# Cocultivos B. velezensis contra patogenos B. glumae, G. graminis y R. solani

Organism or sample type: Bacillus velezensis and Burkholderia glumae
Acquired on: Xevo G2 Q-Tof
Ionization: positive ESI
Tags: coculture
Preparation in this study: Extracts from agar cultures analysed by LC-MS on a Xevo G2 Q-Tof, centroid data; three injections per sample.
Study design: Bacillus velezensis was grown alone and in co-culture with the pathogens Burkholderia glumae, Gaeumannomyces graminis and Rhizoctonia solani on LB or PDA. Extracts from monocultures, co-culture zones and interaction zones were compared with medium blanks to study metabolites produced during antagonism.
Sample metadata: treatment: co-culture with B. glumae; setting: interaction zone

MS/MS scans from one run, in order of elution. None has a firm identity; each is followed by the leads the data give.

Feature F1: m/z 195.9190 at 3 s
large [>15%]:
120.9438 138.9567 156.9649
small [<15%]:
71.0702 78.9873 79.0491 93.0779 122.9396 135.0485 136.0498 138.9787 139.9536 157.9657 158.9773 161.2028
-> Likely inorganic or metal-containing ion. (p = 0.80)

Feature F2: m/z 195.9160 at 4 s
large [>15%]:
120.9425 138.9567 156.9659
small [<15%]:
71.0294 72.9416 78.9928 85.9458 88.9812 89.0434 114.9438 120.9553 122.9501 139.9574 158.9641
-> Likely inorganic or metal-containing ion. (p = 0.80)

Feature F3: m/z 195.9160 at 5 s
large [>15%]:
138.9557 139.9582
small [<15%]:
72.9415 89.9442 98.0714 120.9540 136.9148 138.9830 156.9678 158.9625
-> Likely inorganic or metal-containing ion. (p = 0.80)

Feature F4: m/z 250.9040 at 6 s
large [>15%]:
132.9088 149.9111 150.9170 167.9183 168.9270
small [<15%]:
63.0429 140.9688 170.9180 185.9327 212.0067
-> Likely inorganic or metal-containing ion. (p = 0.80)

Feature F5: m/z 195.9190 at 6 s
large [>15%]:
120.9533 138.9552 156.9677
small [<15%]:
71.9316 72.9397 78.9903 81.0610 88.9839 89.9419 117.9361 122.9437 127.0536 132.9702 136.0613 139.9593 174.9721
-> Likely inorganic or metal-containing ion. (p = 0.80)

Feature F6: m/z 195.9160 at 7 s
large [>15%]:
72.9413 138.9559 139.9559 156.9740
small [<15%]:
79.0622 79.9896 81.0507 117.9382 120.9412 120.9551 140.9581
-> Likely inorganic or metal-containing ion. (p = 0.80)

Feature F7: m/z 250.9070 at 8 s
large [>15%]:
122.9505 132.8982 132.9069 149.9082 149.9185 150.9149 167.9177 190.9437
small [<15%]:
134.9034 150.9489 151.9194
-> Likely inorganic or metal-containing ion. (p = 0.80)

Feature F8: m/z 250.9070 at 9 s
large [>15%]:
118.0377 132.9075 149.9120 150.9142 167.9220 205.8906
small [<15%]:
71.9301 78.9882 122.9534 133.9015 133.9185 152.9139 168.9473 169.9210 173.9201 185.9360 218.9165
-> Likely inorganic or metal-containing ion. This scan alone may not settle the call. (p = 0.78)
